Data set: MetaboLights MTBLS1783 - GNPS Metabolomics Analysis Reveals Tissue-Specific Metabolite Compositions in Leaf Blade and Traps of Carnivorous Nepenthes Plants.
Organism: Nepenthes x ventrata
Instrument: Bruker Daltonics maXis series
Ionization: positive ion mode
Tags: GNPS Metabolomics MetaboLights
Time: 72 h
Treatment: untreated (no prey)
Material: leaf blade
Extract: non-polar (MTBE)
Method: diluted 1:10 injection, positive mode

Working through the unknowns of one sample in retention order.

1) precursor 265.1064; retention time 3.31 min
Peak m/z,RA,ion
177.054,100,C10H9O3+ (C4H8O2 lost)
205.049,26,C11H9O4+ (C3H8O lost)
121.064,20,C8H9O+
178.060,20,
103.053,14,C8H7+
105.046,14,
149.060,8,C9H9O2+
77.039,7,C6H5+
91.053,6,
107.050,6,C7H7O+
Assignment: C14H17O5+; most likely C14H16O5 as [M+H]+. No structure assigned.

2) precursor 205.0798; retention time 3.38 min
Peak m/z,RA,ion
164.040,100,C8H8N2S+•
163.031,34,C8H7N2S+ (C3H6 lost)
106.064,14,C7H8N+ (C4H5NS lost)
107.067,9,
149.132,8,
187.087,8,
177.056,7,
165.042,7,
105.043,7,
149.022,7,
Assignment: Best ion formula, uncertain: C11H13N2S+. The call may need more than this one scan.
Structure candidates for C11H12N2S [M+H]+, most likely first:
6-methyl-2-prop-2-enylsulfanyl-1H-benzimidazole, C=CCSc1nc2ccc(C)cc2[nH]1 (0.27)
4-methyl-2-prop-2-enylsulfanyl-1H-benzimidazole, C=CCSc1nc2c(C)cccc2[nH]1 (0.03)
not listed (0.70)

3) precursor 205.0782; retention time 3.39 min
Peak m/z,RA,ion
164.041,100,C8H8N2S+•
106.064,25,C7H8N+ (C4H5NS lost)
165.040,24,
163.032,19,C8H7N2S+ (C3H6 lost)
131.058,9,
162.043,8,
187.090,8,
95.050,7,
77.037,7,
79.053,7,
Assignment: Best ion formula, uncertain: C11H13N2S+. The call may need more than this one scan.
Structure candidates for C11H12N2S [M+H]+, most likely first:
6-methyl-2-prop-2-enylsulfanyl-1H-benzimidazole, C=CCSc1nc2ccc(C)cc2[nH]1 (0.27)
4-methyl-2-prop-2-enylsulfanyl-1H-benzimidazole, C=CCSc1nc2c(C)cccc2[nH]1 (0.03)
not listed (0.70)

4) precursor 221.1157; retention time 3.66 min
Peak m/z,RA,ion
91.053,100,C7H7+
149.022,78,C8H5O3+ (C5H12 lost)
177.051,12,
115.007,11,
133.115,11,
107.013,10,
121.032,10,
86.059,7,
84.079,7,
96.996,6,
Assignment: Best ion formula, uncertain: C13H17O3+.

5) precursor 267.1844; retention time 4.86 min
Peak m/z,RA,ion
183.091,100,C12H11N2+ (C6H12 lost)
167.073,50,C12H9N+•
182.085,31,
184.094,21,
169.088,20,C12H11N+•
166.066,18,
85.104,11,
140.051,10,
139.055,10,C11H7+
57.071,10,
Assignment: C18H23N2+; most likely C18H22N2 as [M+H]+. No structure assigned. A better scan would help confirm this.

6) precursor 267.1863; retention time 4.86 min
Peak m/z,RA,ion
183.092,100,C12H11N2+ (C6H12 lost)
182.084,43,C12H10N2+•
267.184,28,C18H23N2+ precursor
167.069,16,
140.052,16,
168.079,15,
181.076,14,C12H9N2+ (C6H14 lost)
97.064,13,
69.070,12,C5H9+
111.052,12,
Assignment: Best ion formula, uncertain: C18H23N2+.

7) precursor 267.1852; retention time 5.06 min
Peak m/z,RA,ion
183.092,100,C12H11N2+ (C6H12 lost)
267.187,45,C18H23N2+ precursor
167.072,43,C12H9N+•
166.066,29,C12H8N+
139.054,24,C11H7+
182.084,22,C12H10N2+•
184.097,16,
85.100,13,C6H13+
169.088,11,C12H11N+•
118.063,11,
Assignment: C18H23N2+; most likely C18H22N2 as [M+H]+. No structure assigned.

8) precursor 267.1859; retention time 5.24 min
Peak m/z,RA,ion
183.093,100,C12H11N2+ (C6H12 lost)
267.185,91,C18H23N2+ precursor
167.071,68,
166.064,45,C12H8N+
182.083,44,C12H10N2+•
184.093,25,
181.074,24,
139.055,17,C11H7+
168.083,16,
45.032,11,
Assignment: C18H23N2+; most likely C18H22N2 as [M+H]+. No structure assigned. A better scan would help confirm this.

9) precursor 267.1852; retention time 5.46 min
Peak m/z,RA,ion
183.092,100,C12H11N2+ (C6H12 lost)
267.186,76,C18H23N2+ precursor
166.065,55,C12H8N+
167.073,45,C12H9N+•
182.082,33,C12H10N2+•
181.073,17,
140.049,14,C10H6N+
57.070,13,C4H9+
115.052,11,
168.086,11,
Assignment: C18H23N2+; most likely C18H22N2 as [M+H]+. No structure assigned.

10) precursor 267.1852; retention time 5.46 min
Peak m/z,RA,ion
267.185,100,C18H23N2+ precursor
183.092,75,C12H11N2+ (C6H12 lost)
166.064,64,C12H8N+
167.071,44,
85.100,23,C6H13+
182.083,22,C12H10N2+•
184.095,18,
181.077,17,C12H9N2+ (C6H14 lost)
185.109,10,C12H13N2+ (C6H10 lost)
156.082,9,C11H10N+
Assignment: C18H23N2+; most likely C18H22N2 as [M+H]+. No structure assigned. A better scan would help confirm this.

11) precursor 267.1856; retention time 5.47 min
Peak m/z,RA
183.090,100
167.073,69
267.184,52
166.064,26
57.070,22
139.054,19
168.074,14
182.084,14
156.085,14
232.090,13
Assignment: Ion formula C18H23N2+; adduct and structure open. A better scan would help confirm this.

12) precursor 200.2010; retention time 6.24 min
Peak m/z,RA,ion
200.201,100,C12H26NO+ precursor
57.070,48,C4H9+
88.076,43,C4H10NO+
74.060,34,C3H8NO+
109.099,15,
69.069,15,C5H9+
83.085,11,C6H11+
71.085,10,C5H11+
93.068,10,
102.090,10,
Assignment: [M+H]+ of C12H25NO; a weak lead is Dodecanamide, CCCCCCCCCCCC(N)=O or something close to it.
Structure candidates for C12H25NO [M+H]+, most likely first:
Dodecanamide, CCCCCCCCCCCC(N)=O (0.70)
not listed (0.30)

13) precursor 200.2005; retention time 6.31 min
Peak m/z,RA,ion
200.200,100,C12H26NO+ precursor
57.070,67,C4H9+
88.076,43,C4H10NO+
102.091,32,C5H12NO+ (C7H14 lost)
71.087,15,
116.107,14,C6H14NO+ (C6H12 lost)
74.060,8,C3H8NO+
83.086,7,C6H11+
100.077,6,
91.054,5,
Assignment: [M+H]+ of C12H25NO; probably Dodecanamide, CCCCCCCCCCCC(N)=O or a near isomer. Class: Fatty Acyls.
Structure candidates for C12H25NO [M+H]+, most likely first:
Dodecanamide, CCCCCCCCCCCC(N)=O (0.74)
not listed (0.26)

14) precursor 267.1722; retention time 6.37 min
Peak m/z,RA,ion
98.985,100,H4O4P+
121.100,12,
83.088,12,
69.069,11,C5H9+
75.042,11,
206.110,10,
80.971,10,
57.081,10,
116.995,9,
230.113,9,
Assignment: C12H28O4P+; most likely C12H27O4P as [M+H]+. No structure assigned.
Structure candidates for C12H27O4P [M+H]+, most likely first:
Tributyl phosphate, CCCCOP(=O)(OCCCC)OCCCC (0.13)
Triisobutyl phosphate, CC(C)COP(=O)(OCC(C)C)OCC(C)C (0.05)
not listed (0.82)

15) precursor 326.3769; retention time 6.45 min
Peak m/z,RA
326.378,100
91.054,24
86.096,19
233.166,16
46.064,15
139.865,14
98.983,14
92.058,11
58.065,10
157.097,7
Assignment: Best ion formula, uncertain: C22H48N+.

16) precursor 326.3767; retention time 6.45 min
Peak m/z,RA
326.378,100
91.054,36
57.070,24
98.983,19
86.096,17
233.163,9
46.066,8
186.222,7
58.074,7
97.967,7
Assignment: Best ion formula, uncertain: C22H48N+.

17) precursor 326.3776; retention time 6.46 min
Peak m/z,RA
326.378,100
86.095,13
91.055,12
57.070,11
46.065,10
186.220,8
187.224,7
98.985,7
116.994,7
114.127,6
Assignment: Best ion formula, uncertain: C22H48N+.

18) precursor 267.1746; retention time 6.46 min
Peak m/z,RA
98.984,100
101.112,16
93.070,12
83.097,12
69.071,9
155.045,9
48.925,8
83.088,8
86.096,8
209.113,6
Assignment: Low-mass fragments fit 93.070 C7H9+, 86.096 C5H12N+. Formula: undetermined. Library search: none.

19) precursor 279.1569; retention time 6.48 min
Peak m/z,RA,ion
149.024,100,C8H5O3+
121.029,18,C7H5O2+
90.975,16,
133.011,11,
133.102,10,C10H13+
222.149,9,
123.117,9,C9H15+
150.025,9,
167.054,8,
223.091,8,
Assignment: C16H23O4+; most likely C16H22O4 as [M+H]+. No structure assigned.
Structure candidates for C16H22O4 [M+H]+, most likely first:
Octyl hydrogen phthalate, CCCCCCCCOC(=O)c1ccccc1C(=O)O (0.30)
Dibutyl phthalate, CCCCOC(=O)c1ccccc1C(=O)OCCCC (0.06)
Diisobutyl phthalate, CC(C)COC(=O)c1ccccc1C(=O)OCC(C)C (0.06)
not listed (0.58)

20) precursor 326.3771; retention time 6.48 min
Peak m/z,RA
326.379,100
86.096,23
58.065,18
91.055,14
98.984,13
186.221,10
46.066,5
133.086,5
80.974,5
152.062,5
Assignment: Ion formula C22H48N+; adduct and structure open.

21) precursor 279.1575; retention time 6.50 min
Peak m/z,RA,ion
149.023,100,C8H5O3+
57.071,32,C4H9+
201.045,28,
177.085,11,
146.061,10,
151.031,10,
128.115,9,
128.954,9,
130.089,8,
215.141,8,
Assignment: [M+H]+ of C16H22O4; a weak lead is Dibutyl phthalate, CCCCOC(=O)c1ccccc1C(=O)OCCCC or something close to it. A better scan would help confirm this.
Structure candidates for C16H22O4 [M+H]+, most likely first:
Dibutyl phthalate, CCCCOC(=O)c1ccccc1C(=O)OCCCC (0.65)
Diisobutyl phthalate, CC(C)COC(=O)c1ccccc1C(=O)OCC(C)C (0.08)
not listed (0.27)

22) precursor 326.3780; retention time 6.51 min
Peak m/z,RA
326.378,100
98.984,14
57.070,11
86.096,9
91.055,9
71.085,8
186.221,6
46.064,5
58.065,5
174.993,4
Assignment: Best ion formula, uncertain: C22H48N+.

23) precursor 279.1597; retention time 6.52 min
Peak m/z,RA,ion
149.023,100,C8H5O3+
57.070,49,C4H9+
121.028,26,C7H5O2+
121.040,15,
93.033,13,C6H5O+
54.042,11,
149.134,11,
219.104,10,
81.071,10,C6H9+
107.088,8,
Assignment: C16H23O4+; most likely C16H22O4 as [M+H]+. No structure assigned. Class: Benzene and substituted derivatives.
Structure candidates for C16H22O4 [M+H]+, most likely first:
Diisobutyl phthalate, CC(C)COC(=O)c1ccccc1C(=O)OCC(C)C (0.13)
Dibutyl phthalate, CCCCOC(=O)c1ccccc1C(=O)OCCCC (0.06)
Octyl hydrogen phthalate, CCCCCCCCOC(=O)c1ccccc1C(=O)O (0.05)
Butyl isobutyl phthalate, CCCCOC(=O)c1ccccc1C(=O)OCC(C)C (0.04)
not listed (0.72)

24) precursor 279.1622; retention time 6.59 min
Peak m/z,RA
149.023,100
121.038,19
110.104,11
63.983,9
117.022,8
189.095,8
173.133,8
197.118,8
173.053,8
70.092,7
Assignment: Low-mass fragments fit 173.133 C13H17+. Ranked ion formulas (unconfirmed): C13H27O4S+ 0.12. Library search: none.

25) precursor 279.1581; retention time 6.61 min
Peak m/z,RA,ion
149.023,100,C8H5O3+
57.070,30,C4H9+
121.037,14,
150.025,10,
197.153,6,C12H21O2+ (C4H2O2 lost)
128.064,6,
102.038,5,
173.072,5,
85.039,5,
123.080,5,C8H11O+
Assignment: C16H23O4+; most likely C16H22O4 as [M+H]+. No structure assigned.
Structure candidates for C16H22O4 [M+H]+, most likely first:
Dibutyl phthalate, CCCCOC(=O)c1ccccc1C(=O)OCCCC (0.39)
Diisobutyl phthalate, CC(C)COC(=O)c1ccccc1C(=O)OCC(C)C (0.11)
Butyl isobutyl phthalate, CCCCOC(=O)c1ccccc1C(=O)OCC(C)C (0.08)
not listed (0.42)

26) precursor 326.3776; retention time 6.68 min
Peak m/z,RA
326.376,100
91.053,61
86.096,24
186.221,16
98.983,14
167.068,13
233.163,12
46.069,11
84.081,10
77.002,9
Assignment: Ion formula C22H48N+; adduct and structure open.

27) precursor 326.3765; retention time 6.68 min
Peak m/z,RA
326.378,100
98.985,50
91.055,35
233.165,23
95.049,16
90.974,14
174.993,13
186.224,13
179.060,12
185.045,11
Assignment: Ion formula C22H48N+; adduct and structure open. A better scan would help confirm this. Much of the strong signal is not assigned to this ion.

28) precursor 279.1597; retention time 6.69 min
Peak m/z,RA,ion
149.024,100,C8H5O3+
150.028,19,
121.029,17,C7H5O2+
78.984,6,
57.071,6,C4H9+
201.049,5,
221.189,4,
167.029,4,
93.033,3,
90.976,3,
Assignment: C16H23O4+; most likely C16H22O4 as [M+H]+. No structure assigned.
Structure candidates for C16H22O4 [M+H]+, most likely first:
Diisobutyl phthalate, CC(C)COC(=O)c1ccccc1C(=O)OCC(C)C (0.19)
Dibutyl phthalate, CCCCOC(=O)c1ccccc1C(=O)OCCCC (0.08)
Octyl hydrogen phthalate, CCCCCCCCOC(=O)c1ccccc1C(=O)O (0.07)
not listed (0.66)

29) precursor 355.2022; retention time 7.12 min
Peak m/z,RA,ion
86.096,100,C5H12N+
91.055,40,
355.201,27,C21H27N2O3+ precursor
263.137,25,C14H19N2O3+ (C7H8 lost)
149.870,16,
59.069,15,
106.088,10,
139.075,9,C8H11O2+
208.142,8,
204.031,7,
Assignment: Best ion formula, uncertain: C21H27N2O3+. A better scan would help confirm this.

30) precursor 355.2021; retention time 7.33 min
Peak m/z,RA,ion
91.054,100,C7H7+
86.096,57,C5H12N+
355.202,14,C21H27N2O3+ precursor
285.188,12,
77.099,11,
87.098,11,
92.055,10,
86.111,9,
242.916,8,
263.141,8,C19H19O+ (C2H8N2O2 lost)
Assignment: Best ion formula, uncertain: C21H27N2O3+. A better scan would help confirm this.
